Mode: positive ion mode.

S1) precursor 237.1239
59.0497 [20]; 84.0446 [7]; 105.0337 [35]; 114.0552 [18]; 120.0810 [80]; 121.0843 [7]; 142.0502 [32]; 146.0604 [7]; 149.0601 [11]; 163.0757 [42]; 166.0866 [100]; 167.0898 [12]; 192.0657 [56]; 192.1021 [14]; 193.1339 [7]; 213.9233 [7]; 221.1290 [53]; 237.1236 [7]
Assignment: [M+H]+ of C12H16N2O3; a weak lead is Ala-phe, CC(N)C(=O)NC(Cc1ccccc1)C(=O)O or something close to it. Confidence 0.50. It comes off at 1.1 min.
Chance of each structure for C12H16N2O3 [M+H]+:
  0.10 Ala-phe, CC(N)C(=O)NC(Cc1ccccc1)C(=O)O
  0.90 something else
Peak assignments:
  237.1236 = C12H17N2O3+ precursor
  193.1339 = C11H17N2O+ (loss of CO2)
  192.1021 = C11H14NO2+ (loss of CH3NO)
  192.0657 = C10H10NO3+ (loss of C2H7N)
  166.0866 = C9H12NO2+ (loss of C3H5NO)
  163.0757 = C10H11O2+ (loss of C2H6N2O)
  149.0601 = C9H9O2+ (loss of C3H8N2O)
  146.0604 = C9H8NO+ (loss of C3H9NO2)
  142.0502 = C6H8NO3+ (loss of C6H9N)
  120.0810 = C8H10N+
  114.0552 = C5H8NO2+
  105.0337 = C7H5O+
  84.0446 = C4H6NO+
  59.0497 = C3H7O+

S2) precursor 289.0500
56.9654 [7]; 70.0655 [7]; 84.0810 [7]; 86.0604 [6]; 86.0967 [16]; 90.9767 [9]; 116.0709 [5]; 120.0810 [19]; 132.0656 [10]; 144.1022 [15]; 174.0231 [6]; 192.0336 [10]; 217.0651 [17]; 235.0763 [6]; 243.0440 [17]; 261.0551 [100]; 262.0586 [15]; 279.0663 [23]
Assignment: Ion formula probably C10H13N2O6S+. A better scan would help confirm this. Confidence 0.56. It comes off at 1.2 min.
Peak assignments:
  261.0551 = C9H13N2O5S+ (loss of CO)
  243.0440 = C9H11N2O4S+ (loss of CH2O2)
  217.0651 = C8H13N2O3S+ (loss of C2O3)
  192.0336 = C6H10NO4S+ (loss of C4H3NO2)
  174.0231 = C6H8NO3S+
  132.0656 = C5H10NO3+
  120.0810 = C8H10N+
  116.0709 = C5H10NO2+
  86.0604 = C4H8NO+
  84.0810 = C5H10N+
  70.0655 = C4H8N+

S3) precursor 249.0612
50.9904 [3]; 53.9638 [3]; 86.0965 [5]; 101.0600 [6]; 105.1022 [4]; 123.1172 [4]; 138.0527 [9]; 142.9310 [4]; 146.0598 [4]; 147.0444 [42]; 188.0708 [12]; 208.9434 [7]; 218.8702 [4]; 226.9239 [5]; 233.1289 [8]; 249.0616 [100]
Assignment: Fragments with one fitting formula: 146.0598 C9H8NO+, 101.0600 C5H9O2+. It comes off at 1.2 min.

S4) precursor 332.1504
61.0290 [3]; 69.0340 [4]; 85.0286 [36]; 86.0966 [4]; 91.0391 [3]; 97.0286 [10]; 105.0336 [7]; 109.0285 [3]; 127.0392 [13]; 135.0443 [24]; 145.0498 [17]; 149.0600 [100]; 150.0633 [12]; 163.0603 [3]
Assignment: Ion formula probably C18H22NO5+. The call may need more than this one scan. Confidence 0.53. It comes off at 1.2 min.
Chance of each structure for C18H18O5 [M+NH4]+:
  0.44 Diethylene glycol dibenzoate, O=C(OCCOCCOC(=O)c1ccccc1)c1ccccc1
  0.56 something else
Peak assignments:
  149.0600 = C9H9O2+
  145.0498 = C6H9O4+
  135.0443 = C8H7O2+
  127.0392 = C6H7O3+
  105.0336 = C7H5O+
  97.0286 = C5H5O2+
  85.0286 = C4H5O2+
  69.0340 = C4H5O+

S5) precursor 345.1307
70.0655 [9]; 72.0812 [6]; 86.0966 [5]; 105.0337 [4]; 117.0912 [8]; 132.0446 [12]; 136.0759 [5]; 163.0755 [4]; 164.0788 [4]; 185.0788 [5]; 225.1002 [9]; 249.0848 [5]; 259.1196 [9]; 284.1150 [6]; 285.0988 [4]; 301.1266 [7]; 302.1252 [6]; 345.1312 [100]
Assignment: Formula candidates: C15H25N2O3S2+, score 0.15. Mass differences fit HNCO to 302.1252. Fragments with one fitting formula: 136.0759 C8H10NO+, 117.0912 C6H13O2+, 86.0966 C5H12N+, 72.0812 C4H10N+, 70.0655 C4H8N+. Often a marker: 136.0759 (tyrosine immonium), 86.0966 (leucine or isoleucine immonium), 70.0655 (proline immonium); isomers are possible. It comes off at 1.2 min.

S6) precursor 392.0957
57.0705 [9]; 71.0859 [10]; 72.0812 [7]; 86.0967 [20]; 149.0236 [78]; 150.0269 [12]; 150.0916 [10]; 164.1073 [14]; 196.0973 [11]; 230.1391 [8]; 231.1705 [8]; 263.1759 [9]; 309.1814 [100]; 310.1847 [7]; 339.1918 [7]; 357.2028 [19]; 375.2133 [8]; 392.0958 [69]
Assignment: Composition C16H19NNaO9+; not identified further. Another ion of the same compound would help confirm this. It comes off at 1.2 min.

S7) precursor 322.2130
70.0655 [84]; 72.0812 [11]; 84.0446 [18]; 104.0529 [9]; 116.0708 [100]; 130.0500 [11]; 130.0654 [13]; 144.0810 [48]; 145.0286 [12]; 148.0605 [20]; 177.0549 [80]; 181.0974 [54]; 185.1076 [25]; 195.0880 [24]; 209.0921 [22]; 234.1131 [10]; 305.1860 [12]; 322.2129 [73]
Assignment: [M+H]+ of C17H27N3O3; a weak lead is COc1cc(C=CC(=O)NCCCCNCCCN)ccc1O or something close to it. Confidence 0.52. It comes off at 1.3 min.
Chance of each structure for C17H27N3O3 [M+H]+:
  0.36 COc1cc(C=CC(=O)NCCCCNCCCN)ccc1O
  0.05 COc1cc(C=CC(=O)NCCCNCCCCN)ccc1O (in silico)
  0.59 something else
Peak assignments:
  322.2129 = C17H28N3O3+ precursor
  305.1860 = C17H25N2O3+ (loss of NH3)
  234.1131 = C13H16NO3+ (loss of C4H12N2)
  209.0921 = C10H13N2O3+
  181.0974 = C9H13N2O2+
  177.0549 = C10H9O3+
  145.0286 = C9H5O2+
  144.0810 = C10H10N+
  130.0654 = C9H8N+
  130.0500 = C5H8NO3+
  116.0708 = C5H10NO2+
  84.0446 = C4H6NO+
  72.0812 = C4H10N+
  70.0655 = C4H8N+

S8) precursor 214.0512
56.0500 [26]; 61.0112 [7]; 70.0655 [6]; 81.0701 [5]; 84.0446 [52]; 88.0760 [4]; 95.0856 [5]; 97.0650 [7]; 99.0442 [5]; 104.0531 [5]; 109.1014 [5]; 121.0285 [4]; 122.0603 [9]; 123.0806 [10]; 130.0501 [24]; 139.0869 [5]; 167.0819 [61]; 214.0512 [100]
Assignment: Composition C7H13NNaO3S+; not identified further. Another ion of the same compound would help confirm this. Confidence 0.97. It comes off at 1.3 min.
Peak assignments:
  214.0512 = C7H13NNaO3S+ precursor
  130.0501 = C5H8NO3+ (loss of C2H5NaS)
  122.0603 = C7H8NO+ (loss of H5NaO2S)
  104.0531 = C4H10NS+
  99.0442 = C5H7O2+
  97.0650 = C6H9O+
  95.0856 = C7H11+
  88.0760 = C4H10NO+
  84.0446 = C4H6NO+
  81.0701 = C6H9+
  70.0655 = C4H8N+
  61.0112 = C2H5S+
  56.0500 = C3H6N+

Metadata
Source: Mus musculus
Acquired on: Q Exactive
Method: C18 positive mode DDA Q Exactive
Material: feces
Dataset: Maternal Infant Mouse Antibiotics
Tags: antibiotics, milk
Repository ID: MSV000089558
